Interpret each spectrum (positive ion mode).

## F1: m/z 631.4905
631.491,100 [C37H68NaO6+ precursor]
543.435,3
521.459,4 [C33H61O4+]
515.407,6 [C31H56NaO4+]
495.450,3
493.427,11 [C31H57O4+]
459.349,4
438.366,3
437.360,7 [C25H50NaO4+]
409.339,3
355.284,3 [C21H39O4+]
353.269,3 [C21H37O4+]
349.234,5
328.254,4
327.253,13 [C19H35O4+]
155.147,4
-> Tentative composition C37H68NaO6+. Observed at 746 s.

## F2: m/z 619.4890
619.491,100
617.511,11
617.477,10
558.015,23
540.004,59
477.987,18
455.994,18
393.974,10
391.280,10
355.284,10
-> Composition C36H68NaO6+; not identified further. This scan alone may not settle the call. Some main peaks are unassigned, so the spectrum may be mixed. Observed at 763 s.

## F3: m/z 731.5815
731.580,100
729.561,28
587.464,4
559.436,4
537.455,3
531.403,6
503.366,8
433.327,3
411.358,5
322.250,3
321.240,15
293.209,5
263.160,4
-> Tentative composition C43H80NaO7+. Observed at 763 s.

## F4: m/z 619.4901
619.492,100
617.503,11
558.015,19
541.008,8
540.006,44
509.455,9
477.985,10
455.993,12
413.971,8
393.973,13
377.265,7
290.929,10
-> Composition C36H68NaO6+; not identified further. Some main peaks are unassigned, so the spectrum may be mixed. Observed at 763 s.

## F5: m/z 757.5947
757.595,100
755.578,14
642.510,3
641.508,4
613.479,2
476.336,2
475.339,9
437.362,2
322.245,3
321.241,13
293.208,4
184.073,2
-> Composition C45H82NaO7+; not identified further. Observed at 767 s.

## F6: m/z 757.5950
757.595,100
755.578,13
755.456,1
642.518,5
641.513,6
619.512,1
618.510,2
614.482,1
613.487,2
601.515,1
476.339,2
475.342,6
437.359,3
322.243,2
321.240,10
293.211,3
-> Composition C45H82NaO7+; not identified further. Observed at 768 s.

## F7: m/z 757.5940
757.597,100 [C45H82NaO7+ precursor]
755.583,8
643.520,3
641.512,6 [C39H70NaO5+]
620.523,2
619.515,3
614.482,2
613.480,2 [C37H66NaO5+]
588.463,2
476.346,3
475.341,11 [C27H48NaO5+]
453.358,3
437.364,4 [C27H49O4+]
321.240,18 [C18H34NaO3+]
293.209,3 [C16H30NaO3+]
184.077,2
-> Tentative composition C45H82NaO7+. Observed at 770 s.

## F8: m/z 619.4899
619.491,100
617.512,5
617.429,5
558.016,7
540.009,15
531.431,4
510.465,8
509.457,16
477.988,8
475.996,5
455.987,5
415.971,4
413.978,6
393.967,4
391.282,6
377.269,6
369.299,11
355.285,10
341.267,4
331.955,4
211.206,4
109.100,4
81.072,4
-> C36H68NaO6+; most likely C36H68O6 as [M+Na]+. No structure assigned. Observed at 773 s.

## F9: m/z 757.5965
757.596,100 [C45H82NaO7+ precursor]
755.577,4
755.477,1
714.377,1
713.383,1
644.531,1
643.523,2
642.505,1
641.513,5 [C39H70NaO5+]
613.480,1 [C37H66NaO5+]
605.513,1
585.452,1 [C35H62NaO5+]
530.399,1
529.397,1
501.369,1
477.356,2 [C27H50NaO5+]
475.344,4 [C29H47O5+]
473.335,2
459.340,1
439.379,2 [C27H51O4+]
438.365,1
437.362,3
323.259,1 [C20H35O3+]
321.240,7 [C18H34NaO3+]
320.233,2
319.224,8 [C18H32NaO3+]
319.181,1
265.250,1 [C16H34NaO+]
184.072,2
-> Tentative composition C45H82NaO7+. Observed at 783 s.

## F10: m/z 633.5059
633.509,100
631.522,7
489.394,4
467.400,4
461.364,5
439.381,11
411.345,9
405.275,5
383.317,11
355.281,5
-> Tentative composition C37H70NaO6+. This scan alone may not settle the call. Observed at 786 s.

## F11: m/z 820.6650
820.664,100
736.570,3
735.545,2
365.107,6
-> Composition C47H91NNaO8+; not identified further. Another ion of the same compound would help confirm this. Observed at 787 s.

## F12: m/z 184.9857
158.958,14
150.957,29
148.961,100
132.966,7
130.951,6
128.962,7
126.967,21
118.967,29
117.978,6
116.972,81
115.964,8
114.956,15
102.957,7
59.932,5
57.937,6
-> Reads as inorganic or metal-containing ion. Observed at 793 s.

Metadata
Source given for the study: food metagenome
Acquired on: maXis
This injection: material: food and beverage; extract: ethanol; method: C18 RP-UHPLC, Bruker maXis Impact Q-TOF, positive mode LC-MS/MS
Project: Global Foodomics dataset 3500
